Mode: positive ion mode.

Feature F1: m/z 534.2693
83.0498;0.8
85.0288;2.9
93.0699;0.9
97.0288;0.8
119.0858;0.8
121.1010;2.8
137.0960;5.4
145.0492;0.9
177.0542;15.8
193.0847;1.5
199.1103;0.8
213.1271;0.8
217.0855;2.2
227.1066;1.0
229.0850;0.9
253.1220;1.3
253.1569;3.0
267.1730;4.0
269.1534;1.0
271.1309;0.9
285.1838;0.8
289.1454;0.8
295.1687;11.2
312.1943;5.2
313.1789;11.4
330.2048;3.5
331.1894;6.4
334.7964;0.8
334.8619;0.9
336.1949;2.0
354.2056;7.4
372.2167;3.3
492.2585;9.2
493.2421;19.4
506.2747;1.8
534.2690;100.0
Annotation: Tentative composition C28H40NO9+. Confidence 0.59. RT = 5.2 min.
Fragment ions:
83.0498: C5H7O+
85.0288: C4H5O2+
93.0699: C7H9+
97.0288: C5H5O2+
119.0858: C9H11+
121.1010: C9H13+
137.0960: C9H13O+
145.0492: C6H9O4+
177.0542: C10H9O3+
193.0847: C11H13O3+
213.1271: C15H17O+
217.0855: C13H13O3+
227.1066: C15H15O2+
229.0850: C14H13O3+
253.1220: C17H17O2+
267.1730: C19H23O+
269.1534: C18H21O2+
285.1838: C19H25O2+
295.1687: C20H23O2+
312.1943: C20H26NO2+
313.1789: C20H25O3+
330.2048: C20H28NO3+
331.1894: C20H27O4+
336.1949: C22H26NO2+
354.2056: C22H28NO3+
372.2167: C22H30NO4+
492.2585: C26H38NO8+ (C2H2O lost)
493.2421: C26H37O9+ (C2H3N lost)
506.2747: C27H40NO8+ (CO lost)
534.2690: C28H40NO9+ (precursor)

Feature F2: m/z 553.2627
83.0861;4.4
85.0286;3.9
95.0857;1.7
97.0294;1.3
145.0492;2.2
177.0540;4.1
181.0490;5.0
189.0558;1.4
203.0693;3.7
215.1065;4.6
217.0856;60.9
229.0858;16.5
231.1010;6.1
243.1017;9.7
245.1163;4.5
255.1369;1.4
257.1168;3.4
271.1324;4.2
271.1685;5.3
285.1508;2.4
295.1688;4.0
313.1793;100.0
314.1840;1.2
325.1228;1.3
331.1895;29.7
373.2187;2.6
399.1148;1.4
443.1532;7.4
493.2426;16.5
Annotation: Tentative composition C29H37N4O7+. This scan alone may not settle the call. Confidence 0.59. RT = 5.2 min.
Fragment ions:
83.0861: C6H11+
177.0540: C10H9O3+
181.0490: C9H9O4+
215.1065: C14H15O2+
217.0856: C13H13O3+
229.0858: C14H13O3+
231.1010: C14H15O3+
243.1017: C15H15O3+
245.1163: C15H17O3+
271.1324: C17H19O3+
271.1685: C18H23O2+
295.1688: C20H23O2+
313.1793: C20H25O3+
331.1895: C20H27O4+
443.1532: C21H23N4O7+
493.2426: C27H33N4O5+ (C2H4O2 lost)

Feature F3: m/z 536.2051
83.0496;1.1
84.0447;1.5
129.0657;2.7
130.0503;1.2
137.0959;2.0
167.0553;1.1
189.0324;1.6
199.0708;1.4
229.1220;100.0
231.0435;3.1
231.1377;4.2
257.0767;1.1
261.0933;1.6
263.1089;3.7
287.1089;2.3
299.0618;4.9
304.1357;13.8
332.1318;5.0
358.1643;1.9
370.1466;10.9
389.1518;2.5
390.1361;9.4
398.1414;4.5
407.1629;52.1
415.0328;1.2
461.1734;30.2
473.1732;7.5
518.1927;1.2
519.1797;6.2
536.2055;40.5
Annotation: Tentative composition C25H34N3O8S+. Likely class: Carboxylic acids and derivatives. Confidence 0.88. RT = 5.2 min.
Fragment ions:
229.1220: C15H17O2+
231.1377: C15H19O2+
304.1357: C17H22NO2S+
370.1466: C21H24NO3S+
390.1361: C20H24NO5S+
398.1414: C22H24NO4S+
407.1629: C20H27N2O5S+
461.1734: C23H29N2O6S+ (C2H5NO2 lost)
473.1732: C24H29N2O6S+ (CH5NO2 lost)
519.1797: C25H31N2O8S+ (NH3 lost)
536.2055: C25H34N3O8S+ (precursor)

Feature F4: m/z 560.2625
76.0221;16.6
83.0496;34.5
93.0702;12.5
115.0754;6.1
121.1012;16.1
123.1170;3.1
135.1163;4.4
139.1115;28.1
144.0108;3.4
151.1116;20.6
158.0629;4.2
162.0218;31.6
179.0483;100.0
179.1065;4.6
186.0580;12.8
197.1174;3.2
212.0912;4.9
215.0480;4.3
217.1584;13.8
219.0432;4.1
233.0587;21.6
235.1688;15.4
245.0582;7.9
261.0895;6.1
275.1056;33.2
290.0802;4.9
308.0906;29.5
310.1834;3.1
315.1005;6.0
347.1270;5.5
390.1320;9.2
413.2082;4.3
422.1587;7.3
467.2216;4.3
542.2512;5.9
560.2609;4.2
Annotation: Ion C25H42N3O9S+, likely [M+H]+ of C25H41N3O9S; structure open. Likely class: Carboxylic acids and derivatives. Confidence 0.83. RT = 5.2 min.
Fragment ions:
76.0221: C2H6NS+
83.0496: C5H7O+
93.0702: C7H9+
115.0754: C6H11O2+
121.1012: C9H13+
135.1163: C10H15+
139.1115: C9H15O+
151.1116: C10H15O+
158.0629: C7H12NOS+
162.0218: C5H8NO3S+
179.1065: C11H15O2+
186.0580: C8H12NO2S+
212.0912: C10H14NO4+
217.1584: C15H21O+
235.1688: C15H23O2+
315.1005: C13H19N2O5S+
347.1270: C14H23N2O6S+
390.1320: C15H24N3O7S+
422.1587: C16H28N3O8S+
467.2216: C23H35N2O6S+ (C2H7NO3 lost)
542.2512: C25H40N3O8S+ (H2O lost)
560.2609: C25H42N3O9S+ (precursor)

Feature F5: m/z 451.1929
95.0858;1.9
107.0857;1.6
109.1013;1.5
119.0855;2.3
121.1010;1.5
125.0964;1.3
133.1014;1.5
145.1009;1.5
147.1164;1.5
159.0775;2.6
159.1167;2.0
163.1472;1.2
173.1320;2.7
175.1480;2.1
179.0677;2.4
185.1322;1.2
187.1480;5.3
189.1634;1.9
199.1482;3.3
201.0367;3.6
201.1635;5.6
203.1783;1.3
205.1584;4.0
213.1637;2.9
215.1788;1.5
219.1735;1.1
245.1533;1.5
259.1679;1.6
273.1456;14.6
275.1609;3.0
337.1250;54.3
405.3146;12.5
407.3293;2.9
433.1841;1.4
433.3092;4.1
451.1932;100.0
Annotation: Tentative composition C21H32NaO9+. This scan alone may not settle the call. Confidence 0.81. RT = 5.2 min.
Fragment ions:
119.0855: C9H11+
159.0775: C9H12NaO+
173.1320: C13H17+
179.0677: C8H12NaO3+
187.1480: C14H19+
199.1482: C15H19+
201.0367: C6H10NaO6+
201.1635: C15H21+
205.1584: C14H21O+
213.1637: C16H21+
273.1456: C15H22NaO3+
275.1609: C15H24NaO3+
337.1250: C15H22NaO7+
451.1932: C21H32NaO9+ (precursor)

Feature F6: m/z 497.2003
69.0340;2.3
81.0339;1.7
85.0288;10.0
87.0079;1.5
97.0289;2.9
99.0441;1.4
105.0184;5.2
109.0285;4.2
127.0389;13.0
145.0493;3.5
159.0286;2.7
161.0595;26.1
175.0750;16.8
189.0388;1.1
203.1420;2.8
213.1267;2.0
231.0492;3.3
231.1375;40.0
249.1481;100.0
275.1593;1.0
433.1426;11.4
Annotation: Ion C24H33O11+, likely [M+H]+ of C24H32O11; structure open. Confidence 0.87. RT = 5.3 min.
Fragment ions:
85.0288: C4H5O2+
105.0184: C3H5O4+
109.0285: C6H5O2+
127.0389: C6H7O3+
161.0595: C10H9O2+
175.0750: C11H11O2+
231.1375: C15H19O2+
249.1481: C15H21O3+

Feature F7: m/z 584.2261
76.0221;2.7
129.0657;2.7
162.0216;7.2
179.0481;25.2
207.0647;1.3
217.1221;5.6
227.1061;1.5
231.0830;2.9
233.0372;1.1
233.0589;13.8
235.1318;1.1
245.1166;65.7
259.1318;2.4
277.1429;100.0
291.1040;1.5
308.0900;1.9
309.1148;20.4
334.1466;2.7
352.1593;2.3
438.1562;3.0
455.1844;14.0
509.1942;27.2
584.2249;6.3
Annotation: Precursor loses C2H5NO2 to 509.1942, C5H7NO3 to 455.1844. RT = 5.3 min

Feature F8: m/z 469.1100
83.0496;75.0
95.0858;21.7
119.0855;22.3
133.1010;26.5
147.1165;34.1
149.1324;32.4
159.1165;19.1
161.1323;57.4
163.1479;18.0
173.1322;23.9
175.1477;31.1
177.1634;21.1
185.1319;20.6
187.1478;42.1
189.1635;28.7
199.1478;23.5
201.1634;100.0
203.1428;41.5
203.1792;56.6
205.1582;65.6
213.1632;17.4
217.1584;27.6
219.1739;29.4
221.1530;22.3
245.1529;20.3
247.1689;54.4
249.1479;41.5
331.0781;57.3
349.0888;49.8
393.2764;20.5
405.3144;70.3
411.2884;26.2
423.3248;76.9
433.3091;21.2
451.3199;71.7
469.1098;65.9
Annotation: Tentative composition C22H22NaO10+. RT = 5.4 min

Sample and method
Species: Thymus praecox
Mass spectrometer: Orbitrap Fusion
Study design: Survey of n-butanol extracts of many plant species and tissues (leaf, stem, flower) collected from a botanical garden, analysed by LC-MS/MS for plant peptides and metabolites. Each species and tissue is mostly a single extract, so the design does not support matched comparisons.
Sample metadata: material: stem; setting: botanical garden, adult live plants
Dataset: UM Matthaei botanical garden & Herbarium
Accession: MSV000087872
